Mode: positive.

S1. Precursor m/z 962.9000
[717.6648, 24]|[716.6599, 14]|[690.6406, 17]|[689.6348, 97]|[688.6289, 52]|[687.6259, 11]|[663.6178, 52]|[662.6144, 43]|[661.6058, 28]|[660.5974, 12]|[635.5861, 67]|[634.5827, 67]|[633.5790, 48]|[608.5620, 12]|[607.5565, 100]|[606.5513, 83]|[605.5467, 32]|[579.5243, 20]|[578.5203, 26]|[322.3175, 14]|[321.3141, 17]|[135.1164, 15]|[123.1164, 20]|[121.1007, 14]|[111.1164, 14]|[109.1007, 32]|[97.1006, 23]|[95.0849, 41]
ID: Ion formula probably C61H118NO6+. What was isolated is the M+2 isotope of that ion. Eluted at 73.9 min.

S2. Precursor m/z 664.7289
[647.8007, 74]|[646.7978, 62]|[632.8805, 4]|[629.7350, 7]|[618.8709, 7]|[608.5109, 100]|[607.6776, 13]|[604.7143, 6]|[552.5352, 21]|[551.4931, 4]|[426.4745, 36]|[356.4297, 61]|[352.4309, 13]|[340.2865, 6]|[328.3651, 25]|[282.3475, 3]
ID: Likely inorganic or metal-containing ion. Eluted at 72.4 min.

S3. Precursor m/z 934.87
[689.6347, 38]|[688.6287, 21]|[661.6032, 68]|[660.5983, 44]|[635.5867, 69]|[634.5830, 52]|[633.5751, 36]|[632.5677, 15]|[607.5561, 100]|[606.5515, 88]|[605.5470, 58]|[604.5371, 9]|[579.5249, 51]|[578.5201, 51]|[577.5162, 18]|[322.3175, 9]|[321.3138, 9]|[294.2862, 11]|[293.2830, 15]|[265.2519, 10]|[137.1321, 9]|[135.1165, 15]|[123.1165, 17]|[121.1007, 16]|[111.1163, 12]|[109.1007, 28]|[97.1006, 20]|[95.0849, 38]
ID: Low-mass fragments fit 137.1321 C10H17+, 135.1165 C10H15+, 123.1165 C9H15+, 121.1007 C9H13+, 111.1163 C8H15+, 109.1007 C8H13+, 97.1006 C7H13+, 95.0849 C7H11+. Eluted at 73.4 min.

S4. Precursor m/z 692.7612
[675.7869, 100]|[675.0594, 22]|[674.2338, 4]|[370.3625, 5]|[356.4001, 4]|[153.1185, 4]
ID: Likely inorganic or metal-containing ion. A better scan would help confirm this. Eluted at 71.9 min.

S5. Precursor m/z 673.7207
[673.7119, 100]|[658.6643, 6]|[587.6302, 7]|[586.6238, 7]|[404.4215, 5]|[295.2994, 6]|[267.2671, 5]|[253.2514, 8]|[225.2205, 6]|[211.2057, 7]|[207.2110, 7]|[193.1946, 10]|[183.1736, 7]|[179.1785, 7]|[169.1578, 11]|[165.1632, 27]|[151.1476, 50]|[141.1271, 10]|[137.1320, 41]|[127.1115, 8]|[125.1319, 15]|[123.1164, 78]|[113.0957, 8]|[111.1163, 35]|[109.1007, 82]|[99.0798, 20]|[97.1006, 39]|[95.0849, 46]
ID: Low-mass fragments fit 165.1632 C12H21+, 151.1476 C11H19+, 141.1271 C9H17O+, 137.1320 C10H17+, 127.1115 C8H15O+, 125.1319 C9H17+, 123.1164 C9H15+, 113.0957 C7H13O+, 111.1163 C8H15+, 109.1007 C8H13+, 97.1006 C7H13+, 95.0849 C7H11+. Eluted at 72.3 min.

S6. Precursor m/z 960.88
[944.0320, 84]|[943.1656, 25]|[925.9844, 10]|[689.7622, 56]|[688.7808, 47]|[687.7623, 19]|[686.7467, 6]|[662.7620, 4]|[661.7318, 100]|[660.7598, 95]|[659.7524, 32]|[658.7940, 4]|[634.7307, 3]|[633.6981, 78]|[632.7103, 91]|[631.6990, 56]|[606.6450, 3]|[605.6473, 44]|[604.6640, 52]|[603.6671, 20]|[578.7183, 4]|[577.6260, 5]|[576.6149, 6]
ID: Ion formula probably C61H116NO6+. What was isolated is the M+2 isotope of that ion. Eluted at 73.4 min.

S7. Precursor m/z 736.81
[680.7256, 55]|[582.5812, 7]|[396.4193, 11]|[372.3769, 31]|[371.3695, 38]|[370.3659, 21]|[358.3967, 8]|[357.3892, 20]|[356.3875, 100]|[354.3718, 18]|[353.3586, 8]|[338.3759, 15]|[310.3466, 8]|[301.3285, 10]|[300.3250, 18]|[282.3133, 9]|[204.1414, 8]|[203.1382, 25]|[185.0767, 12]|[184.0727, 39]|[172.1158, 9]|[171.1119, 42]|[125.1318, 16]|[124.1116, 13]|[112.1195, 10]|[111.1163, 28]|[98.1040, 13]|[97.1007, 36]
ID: Low-mass fragments fit 125.1318 C9H17+, 124.1116 C8H14N+, 111.1163 C8H15+, 97.1007 C7H13+. Eluted at 72.9 min.

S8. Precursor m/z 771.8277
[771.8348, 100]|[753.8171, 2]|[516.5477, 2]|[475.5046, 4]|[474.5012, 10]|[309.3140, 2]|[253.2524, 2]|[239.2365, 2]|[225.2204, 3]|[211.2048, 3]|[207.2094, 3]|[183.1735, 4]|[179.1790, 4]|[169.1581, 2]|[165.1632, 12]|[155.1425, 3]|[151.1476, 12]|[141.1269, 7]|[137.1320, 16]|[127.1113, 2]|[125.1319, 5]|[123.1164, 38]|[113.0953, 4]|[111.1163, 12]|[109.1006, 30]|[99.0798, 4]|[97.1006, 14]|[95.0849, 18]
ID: Low-mass fragments fit 169.1581 C11H21O+, 165.1632 C12H21+, 155.1425 C10H19O+, 151.1476 C11H19+, 141.1269 C9H17O+, 137.1320 C10H17+, 127.1113 C8H15O+, 125.1319 C9H17+, 123.1164 C9H15+, 111.1163 C8H15+, 109.1006 C8H13+, 97.1006 C7H13+, 95.0849 C7H11+. Eluted at 74.1 min.

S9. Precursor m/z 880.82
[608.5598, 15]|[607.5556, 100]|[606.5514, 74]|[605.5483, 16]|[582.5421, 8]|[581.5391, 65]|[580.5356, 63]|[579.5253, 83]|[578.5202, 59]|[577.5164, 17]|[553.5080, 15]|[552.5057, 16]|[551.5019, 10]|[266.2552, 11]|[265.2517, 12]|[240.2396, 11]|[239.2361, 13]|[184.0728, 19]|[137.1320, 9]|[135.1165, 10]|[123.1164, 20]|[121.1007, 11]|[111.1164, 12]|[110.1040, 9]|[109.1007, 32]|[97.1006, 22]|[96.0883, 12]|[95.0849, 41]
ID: Low-mass fragments fit 137.1320 C10H17+, 135.1165 C10H15+, 123.1164 C9H15+, 121.1007 C9H13+, 111.1164 C8H15+, 109.1007 C8H13+, 97.1006 C7H13+, 95.0849 C7H11+. Eluted at 72.7 min.

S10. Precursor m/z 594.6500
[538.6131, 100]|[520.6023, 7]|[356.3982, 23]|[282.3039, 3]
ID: Likely inorganic or metal-containing ion. Eluted at 75.1 min.

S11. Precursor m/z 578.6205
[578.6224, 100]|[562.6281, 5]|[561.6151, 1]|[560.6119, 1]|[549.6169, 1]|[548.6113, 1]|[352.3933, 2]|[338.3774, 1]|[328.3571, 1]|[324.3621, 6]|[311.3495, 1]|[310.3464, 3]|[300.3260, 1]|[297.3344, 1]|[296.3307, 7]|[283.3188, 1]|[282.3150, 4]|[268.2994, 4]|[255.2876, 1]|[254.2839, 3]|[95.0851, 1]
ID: Low-mass fragments fit 95.0851 C7H11+. Eluted at 72.5 min.

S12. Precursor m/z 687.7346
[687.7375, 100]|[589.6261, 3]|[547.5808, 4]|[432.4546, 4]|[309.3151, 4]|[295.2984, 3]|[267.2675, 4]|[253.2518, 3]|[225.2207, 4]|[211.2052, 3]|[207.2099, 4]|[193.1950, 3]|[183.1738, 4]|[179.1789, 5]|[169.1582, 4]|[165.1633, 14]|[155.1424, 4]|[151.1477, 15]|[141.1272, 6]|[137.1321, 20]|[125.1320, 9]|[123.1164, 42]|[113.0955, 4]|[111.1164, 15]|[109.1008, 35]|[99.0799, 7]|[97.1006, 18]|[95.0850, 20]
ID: Low-mass fragments fit 169.1582 C11H21O+, 165.1633 C12H21+, 155.1424 C10H19O+, 151.1477 C11H19+, 141.1272 C9H17O+, 137.1321 C10H17+, 125.1320 C9H17+, 123.1164 C9H15+, 113.0955 C7H13O+, 111.1164 C8H15+, 109.1008 C8H13+, 99.0799 C6H11O+, 97.1006 C7H13+, 95.0850 C7H11+. Eluted at 72.6 min.

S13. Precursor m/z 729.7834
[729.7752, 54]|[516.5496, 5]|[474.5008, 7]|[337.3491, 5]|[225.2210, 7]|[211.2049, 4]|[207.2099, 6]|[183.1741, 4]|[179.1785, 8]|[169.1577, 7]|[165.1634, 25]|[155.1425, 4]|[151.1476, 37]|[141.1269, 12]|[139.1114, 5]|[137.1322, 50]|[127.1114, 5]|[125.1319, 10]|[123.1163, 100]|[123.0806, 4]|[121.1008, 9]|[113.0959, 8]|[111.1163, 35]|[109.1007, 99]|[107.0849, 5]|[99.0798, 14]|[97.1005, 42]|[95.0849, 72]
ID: Low-mass fragments fit 165.1634 C12H21+, 151.1476 C11H19+, 141.1269 C9H17O+, 137.1322 C10H17+, 125.1319 C9H17+, 123.1163 C9H15+, 121.1008 C9H13+, 113.0959 C7H13O+, 111.1163 C8H15+, 109.1007 C8H13+, 97.1005 C7H13+, 95.0849 C7H11+. Eluted at 73.0 min.

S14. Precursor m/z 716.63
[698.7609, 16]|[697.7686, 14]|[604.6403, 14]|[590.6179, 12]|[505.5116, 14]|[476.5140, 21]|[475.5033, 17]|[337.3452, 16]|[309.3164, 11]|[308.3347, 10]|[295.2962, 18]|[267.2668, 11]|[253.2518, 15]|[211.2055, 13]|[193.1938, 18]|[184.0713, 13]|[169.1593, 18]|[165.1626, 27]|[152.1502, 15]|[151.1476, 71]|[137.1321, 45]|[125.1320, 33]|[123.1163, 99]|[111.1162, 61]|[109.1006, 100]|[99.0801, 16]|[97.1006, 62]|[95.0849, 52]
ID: Low-mass fragments fit 165.1626 C12H21+, 151.1476 C11H19+, 137.1321 C10H17+, 125.1320 C9H17+, 123.1163 C9H15+, 111.1162 C8H15+, 109.1006 C8H13+, 99.0801 C6H11O+, 97.1006 C7H13+, 95.0849 C7H11+. Eluted at 73.0 min.

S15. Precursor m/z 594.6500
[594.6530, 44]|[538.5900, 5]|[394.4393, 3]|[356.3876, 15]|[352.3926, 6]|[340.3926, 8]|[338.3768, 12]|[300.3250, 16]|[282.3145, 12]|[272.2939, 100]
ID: Not annotated. Eluted at 74.0 min.

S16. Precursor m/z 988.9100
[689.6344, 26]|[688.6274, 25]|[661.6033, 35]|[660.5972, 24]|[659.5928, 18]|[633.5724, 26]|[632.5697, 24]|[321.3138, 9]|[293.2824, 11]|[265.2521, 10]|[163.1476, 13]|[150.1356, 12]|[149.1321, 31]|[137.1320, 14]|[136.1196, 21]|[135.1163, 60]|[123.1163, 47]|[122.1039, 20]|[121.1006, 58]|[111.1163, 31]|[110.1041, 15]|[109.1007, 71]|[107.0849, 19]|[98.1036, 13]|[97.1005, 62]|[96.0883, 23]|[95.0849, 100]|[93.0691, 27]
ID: Ion formula probably C63H120NO6+. Eluted at 73.9 min.

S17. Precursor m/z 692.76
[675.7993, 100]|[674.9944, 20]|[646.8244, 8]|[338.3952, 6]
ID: Likely inorganic or metal-containing ion. Eluted at 73.0 min.

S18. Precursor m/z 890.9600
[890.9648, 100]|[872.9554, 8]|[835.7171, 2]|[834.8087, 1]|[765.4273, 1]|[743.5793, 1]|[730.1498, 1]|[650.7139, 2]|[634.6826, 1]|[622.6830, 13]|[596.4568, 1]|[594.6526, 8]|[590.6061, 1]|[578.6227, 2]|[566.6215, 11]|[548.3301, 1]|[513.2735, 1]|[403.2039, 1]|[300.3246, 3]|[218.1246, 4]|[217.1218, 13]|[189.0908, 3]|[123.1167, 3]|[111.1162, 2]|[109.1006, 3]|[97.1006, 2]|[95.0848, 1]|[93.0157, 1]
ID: Low-mass fragments fit 123.1167 C9H15+, 111.1162 C8H15+, 109.1006 C8H13+, 97.1006 C7H13+, 95.0848 C7H11+. Eluted at 73.7 min.

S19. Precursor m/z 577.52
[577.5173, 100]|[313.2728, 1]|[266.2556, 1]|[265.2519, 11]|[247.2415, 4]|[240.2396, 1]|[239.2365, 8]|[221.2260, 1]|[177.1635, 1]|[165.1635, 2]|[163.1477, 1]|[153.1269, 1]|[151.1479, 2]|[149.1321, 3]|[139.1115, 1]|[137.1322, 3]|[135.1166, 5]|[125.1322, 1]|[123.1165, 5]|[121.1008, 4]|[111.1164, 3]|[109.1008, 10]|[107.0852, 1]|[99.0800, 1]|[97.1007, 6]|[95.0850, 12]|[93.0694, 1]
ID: Low-mass fragments fit 165.1635 C12H21+, 163.1477 C12H19+, 153.1269 C10H17O+, 151.1479 C11H19+, 149.1321 C11H17+, 139.1115 C9H15O+, 137.1322 C10H17+, 135.1166 C10H15+, 125.1322 C9H17+, 123.1165 C9H15+, 121.1008 C9H13+, 111.1164 C8H15+, 109.1008 C8H13+, 107.0852 C8H11+, 97.1007 C7H13+, 95.0850 C7H11+, 93.0694 C7H9+. Eluted at 72.1 min.

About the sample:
Organism or sample type: Homo sapiens
MS platform: LTQ Orbitrap Velos
Study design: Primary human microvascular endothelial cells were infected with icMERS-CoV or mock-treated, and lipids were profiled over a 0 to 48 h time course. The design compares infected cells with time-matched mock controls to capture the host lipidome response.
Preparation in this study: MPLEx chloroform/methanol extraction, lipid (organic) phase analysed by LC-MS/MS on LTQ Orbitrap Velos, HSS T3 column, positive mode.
This injection: time: 12 h; material: primary human microvascular endothelial cells; method: lipidomics, positive mode, HSS T3 column, LTQ Orbitrap Velos; extract: MPLEx chloroform phase (lipids); treatment: mock infection
Data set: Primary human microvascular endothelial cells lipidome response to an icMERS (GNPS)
Tags: omics, lipidomics, MERS-CoV
